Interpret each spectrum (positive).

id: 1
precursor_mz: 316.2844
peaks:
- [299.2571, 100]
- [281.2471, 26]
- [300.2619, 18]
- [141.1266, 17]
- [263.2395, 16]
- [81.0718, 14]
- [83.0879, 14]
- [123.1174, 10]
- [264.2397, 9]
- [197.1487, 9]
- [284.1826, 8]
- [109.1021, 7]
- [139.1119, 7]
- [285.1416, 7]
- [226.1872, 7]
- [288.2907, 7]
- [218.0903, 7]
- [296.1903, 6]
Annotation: C18H38NO3+; most likely C18H34O3 as [M+NH4]+. No structure assigned. (p = 0.74). Retention time: 8.9 min.
Chance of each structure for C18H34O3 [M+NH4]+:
  FA 18:1+1O, CCCCCCCCC1OC1CCCCCCCC(=O)O 30%
  12-Oxooctadecanoic acid, CCCCCCC(=O)CCCCCCCCCCC(=O)O 9%
  10-Oxooctadecanoic acid, CCCCCCCCC(=O)CCCCCCCCC(=O)O 7%
  9-Oxooctadecanoic acid, CCCCCCCCCC(=O)CCCCCCCC(=O)O 5%
  13-oxo-octadecanoic acid, CCCCCC(=O)CCCCCCCCCCCC(=O)O 4%
  something else 45%
Peak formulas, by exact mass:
  299.2571 = C18H35O3+ (loss of NH3)
  288.2907 = C17H38NO2+ (loss of CO)
  281.2471 = C18H33O2+ (loss of H2O + NH3)
  141.1266 = C9H17O+ (loss of C9H21NO2)
  139.1119 = C9H15O+ (loss of C9H23NO2)
  123.1174 = C9H15+ (loss of C9H23NO3)

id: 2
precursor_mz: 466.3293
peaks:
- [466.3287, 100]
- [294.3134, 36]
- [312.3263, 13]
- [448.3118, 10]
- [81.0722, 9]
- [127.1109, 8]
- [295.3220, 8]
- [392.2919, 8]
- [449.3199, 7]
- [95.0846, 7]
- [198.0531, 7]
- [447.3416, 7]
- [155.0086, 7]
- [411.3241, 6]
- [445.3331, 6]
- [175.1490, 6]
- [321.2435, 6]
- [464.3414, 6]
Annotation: Ion formula probably C23H49NO6P+. Likely class: Glycerophospholipids. (p = 0.60). Retention time: 8.9 min.
Peak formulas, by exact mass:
  466.3287 = C23H49NO6P+ precursor
  411.3241 = C21H48O5P+ (loss of C2HNO)
  392.2919 = C20H43NO4P+ (loss of C3H6O2)
  321.2435 = C20H33O3+ (loss of C3H16NO3P)
  312.3263 = C20H42NO+ (loss of C3H7O5P)
  294.3134 = C20H40N+ (loss of C3H9O6P)
  127.1109 = C8H15O+
  95.0846 = C7H11+

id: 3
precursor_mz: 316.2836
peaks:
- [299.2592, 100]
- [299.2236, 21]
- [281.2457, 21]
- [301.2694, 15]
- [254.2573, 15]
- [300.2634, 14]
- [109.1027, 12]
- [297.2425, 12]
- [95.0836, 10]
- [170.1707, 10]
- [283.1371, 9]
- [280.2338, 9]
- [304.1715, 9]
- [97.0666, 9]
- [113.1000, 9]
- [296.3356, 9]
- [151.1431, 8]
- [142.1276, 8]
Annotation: C18H38NO3+; most likely C18H34O3 as [M+NH4]+. No structure assigned. Likely class: Fatty Acyls. (p = 0.76). Retention time: 8.9 min.
Chance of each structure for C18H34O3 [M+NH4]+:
  FA 18:1+1O, CCCCCCCCC1OC1CCCCCCCC(=O)O 34%
  12-Oxooctadecanoic acid, CCCCCCC(=O)CCCCCCCCCCC(=O)O 11%
  10-Oxooctadecanoic acid, CCCCCCCCC(=O)CCCCCCCCC(=O)O 9%
  9-Oxooctadecanoic acid, CCCCCCCCCC(=O)CCCCCCCC(=O)O 6%
  4-Oxooctadecanoic acid, CCCCCCCCCCCCCCC(=O)CCC(=O)O 5%
  something else 35%
Peak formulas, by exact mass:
  299.2592 = C18H35O3+ (loss of NH3)
  281.2457 = C18H33O2+ (loss of H2O + NH3)

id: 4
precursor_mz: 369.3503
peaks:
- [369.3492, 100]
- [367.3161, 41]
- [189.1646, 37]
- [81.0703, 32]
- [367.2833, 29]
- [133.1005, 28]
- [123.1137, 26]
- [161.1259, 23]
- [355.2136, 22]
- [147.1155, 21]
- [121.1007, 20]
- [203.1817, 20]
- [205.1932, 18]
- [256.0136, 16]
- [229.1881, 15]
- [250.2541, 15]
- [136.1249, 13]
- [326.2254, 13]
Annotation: The ion is C27H45+. A better scan would help confirm this. Some main peaks are unassigned, so the spectrum may be mixed. Retention time: 8.9 min.

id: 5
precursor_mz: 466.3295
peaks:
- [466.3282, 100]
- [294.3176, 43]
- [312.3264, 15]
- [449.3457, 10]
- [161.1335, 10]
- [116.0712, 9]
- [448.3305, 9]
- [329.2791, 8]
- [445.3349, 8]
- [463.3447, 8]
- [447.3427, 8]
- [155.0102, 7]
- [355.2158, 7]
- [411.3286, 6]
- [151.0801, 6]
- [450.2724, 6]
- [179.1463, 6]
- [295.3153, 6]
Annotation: Ion formula probably C23H49NO6P+. A better scan would help confirm this. Retention time: 8.9 min.

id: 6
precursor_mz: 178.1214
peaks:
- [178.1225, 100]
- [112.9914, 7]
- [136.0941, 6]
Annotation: The ion is C11H16NO+. A better scan would help confirm this. Retention time: 8.9 min.

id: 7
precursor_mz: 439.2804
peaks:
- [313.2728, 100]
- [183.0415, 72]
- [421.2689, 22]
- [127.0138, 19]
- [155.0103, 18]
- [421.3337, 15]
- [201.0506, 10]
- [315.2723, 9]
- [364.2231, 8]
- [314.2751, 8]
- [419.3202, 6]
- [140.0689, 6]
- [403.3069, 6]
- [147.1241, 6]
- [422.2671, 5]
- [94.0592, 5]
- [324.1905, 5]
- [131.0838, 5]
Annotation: C21H44O7P+; most likely C21H43O7P as [M+H]+. No structure assigned. A better scan would help confirm this. (p = 0.75). Retention time: 9.0 min.
Chance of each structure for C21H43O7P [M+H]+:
  CCCCCCCCCCCCCCCC(=O)OCC(O)COP(=O)(O)OCC 28%
  CCCCCCCCCCCCCCCC(=O)OCC(O)COP(=O)(OC)OC 14%
  something else 58%
Peak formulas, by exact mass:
  421.2689 = C21H42O6P+ (loss of H2O)
  313.2728 = C19H37O3+ (loss of C2H7O4P)
  201.0506 = C5H14O6P+
  183.0415 = C5H12O5P+
  155.0103 = C3H8O5P+

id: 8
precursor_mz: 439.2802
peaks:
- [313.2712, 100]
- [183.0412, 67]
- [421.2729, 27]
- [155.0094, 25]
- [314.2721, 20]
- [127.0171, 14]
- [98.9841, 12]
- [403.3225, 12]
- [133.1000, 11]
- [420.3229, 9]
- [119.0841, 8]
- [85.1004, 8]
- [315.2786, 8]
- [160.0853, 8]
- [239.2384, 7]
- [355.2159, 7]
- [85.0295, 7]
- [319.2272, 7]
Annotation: Tentatively CCCCCCCCCCCCCCCC(=O)OCC(O)COP(=O)(O)OCC or a related isomer (C21H43O7P, [M+H]+). (p = 0.54). Retention time: 9.0 min.
Chance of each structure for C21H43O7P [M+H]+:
  CCCCCCCCCCCCCCCC(=O)OCC(O)COP(=O)(O)OCC 54%
  CCCCCCCCCCCCCCCC(=O)OCC(O)COP(=O)(OC)OC 9%
  something else 37%
Peak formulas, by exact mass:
  421.2729 = C21H42O6P+ (loss of H2O)
  319.2272 = C20H31O3+ (loss of CH13O4P)
  313.2712 = C19H37O3+ (loss of C2H7O4P)
  183.0412 = C5H12O5P+
  155.0094 = C3H8O5P+
  133.1000 = C10H13+
  119.0841 = C9H11+
  98.9841 = H4O4P+
  85.1004 = C6H13+

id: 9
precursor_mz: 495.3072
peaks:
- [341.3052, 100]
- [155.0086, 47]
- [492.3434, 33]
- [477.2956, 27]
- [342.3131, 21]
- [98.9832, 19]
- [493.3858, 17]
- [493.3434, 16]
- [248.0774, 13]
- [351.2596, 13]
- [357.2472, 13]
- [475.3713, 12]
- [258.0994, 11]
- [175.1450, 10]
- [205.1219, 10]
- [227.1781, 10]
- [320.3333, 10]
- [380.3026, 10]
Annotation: Tentatively the lipid LPG 18:0 (C24H49O9P, [M+H-H2O]+). (p = 0.65). Retention time: 9.0 min.
Peak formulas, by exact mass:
  477.2956 = C24H46O7P+ (loss of H2O)
  341.3052 = C21H41O3+ (loss of C3H7O5P)
  258.0994 = C12H19O4P+•
  227.1781 = C17H23+
  205.1219 = C13H17O2+
  98.9832 = H4O4P+

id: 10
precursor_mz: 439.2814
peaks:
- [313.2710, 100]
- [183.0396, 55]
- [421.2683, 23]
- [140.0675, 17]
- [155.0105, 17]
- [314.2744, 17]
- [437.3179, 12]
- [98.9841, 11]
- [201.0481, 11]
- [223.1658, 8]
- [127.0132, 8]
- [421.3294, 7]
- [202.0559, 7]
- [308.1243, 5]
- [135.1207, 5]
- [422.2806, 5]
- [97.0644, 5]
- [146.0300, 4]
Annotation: Ion formula probably C21H44O7P+. A better scan would help confirm this. (p = 0.73). Retention time: 9.0 min.
Chance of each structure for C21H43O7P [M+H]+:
  CCCCCCCCCCCCCCCC(=O)OCC(O)COP(=O)(O)OCC 27%
  CCCCCCCCCCCCCCCC(=O)OCC(O)COP(=O)(OC)OC 11%
  something else 62%
Peak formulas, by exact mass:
  421.2683 = C21H42O6P+ (loss of H2O)
  313.2710 = C19H37O3+ (loss of C2H7O4P)
  155.0105 = C3H8O5P+
  98.9841 = H4O4P+
  97.0644 = C6H9O+

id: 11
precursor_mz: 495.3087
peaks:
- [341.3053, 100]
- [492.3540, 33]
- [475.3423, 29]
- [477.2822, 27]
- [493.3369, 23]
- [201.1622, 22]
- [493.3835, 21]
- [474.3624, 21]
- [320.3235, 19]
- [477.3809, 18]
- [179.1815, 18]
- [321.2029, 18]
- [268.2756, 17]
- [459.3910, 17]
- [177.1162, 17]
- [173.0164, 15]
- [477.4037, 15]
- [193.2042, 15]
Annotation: Ion formula probably C24H48O8P+. A better scan would help confirm this. Some main peaks are unassigned, so the spectrum may be mixed. Retention time: 9.1 min.

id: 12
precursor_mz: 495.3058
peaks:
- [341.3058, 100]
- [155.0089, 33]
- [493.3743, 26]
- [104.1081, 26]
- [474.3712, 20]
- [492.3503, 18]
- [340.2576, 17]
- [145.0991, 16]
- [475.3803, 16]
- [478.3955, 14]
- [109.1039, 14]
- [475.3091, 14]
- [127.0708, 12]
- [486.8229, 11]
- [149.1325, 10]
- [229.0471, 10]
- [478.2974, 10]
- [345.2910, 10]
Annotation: Ion formula probably C24H48O8P+. Retention time: 9.1 min.

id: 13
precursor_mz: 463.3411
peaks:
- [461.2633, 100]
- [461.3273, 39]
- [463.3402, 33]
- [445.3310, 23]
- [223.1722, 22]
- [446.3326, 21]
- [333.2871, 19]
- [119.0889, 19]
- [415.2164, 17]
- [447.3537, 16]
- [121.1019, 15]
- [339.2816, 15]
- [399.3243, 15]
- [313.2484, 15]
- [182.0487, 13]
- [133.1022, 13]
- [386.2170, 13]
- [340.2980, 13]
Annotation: Ion formula probably C28H47O5+. Some main peaks are unassigned, so the spectrum may be mixed. Retention time: 9.1 min.

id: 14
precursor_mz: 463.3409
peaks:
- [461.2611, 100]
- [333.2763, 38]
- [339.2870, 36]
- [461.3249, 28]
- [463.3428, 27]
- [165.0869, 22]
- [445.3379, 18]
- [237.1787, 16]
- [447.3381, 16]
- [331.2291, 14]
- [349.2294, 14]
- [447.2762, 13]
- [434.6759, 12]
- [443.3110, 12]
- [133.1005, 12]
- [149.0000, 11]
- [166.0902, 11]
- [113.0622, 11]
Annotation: Ion formula probably C28H47O5+. Some main peaks are unassigned, so the spectrum may be mixed. Retention time: 9.1 min.

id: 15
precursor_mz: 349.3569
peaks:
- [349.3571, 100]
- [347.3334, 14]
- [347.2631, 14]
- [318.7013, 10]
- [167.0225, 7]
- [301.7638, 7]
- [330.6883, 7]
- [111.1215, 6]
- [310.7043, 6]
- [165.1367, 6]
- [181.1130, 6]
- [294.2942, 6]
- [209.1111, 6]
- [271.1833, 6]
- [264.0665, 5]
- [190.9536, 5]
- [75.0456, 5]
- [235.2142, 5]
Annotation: Unassigned. Retention time: 9.2 min.

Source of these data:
Organism: Mus musculus
MS platform: maXis
Run details: antibiotics: none; treatment: high-fat diet; method: reverse phase C18, ESI positive, maXis Impact HD; health: T1d, NASH driven HCC; strain: C57Bl/6; time: 6 months; material: feces; extract: ethanol-water (9:1)
Data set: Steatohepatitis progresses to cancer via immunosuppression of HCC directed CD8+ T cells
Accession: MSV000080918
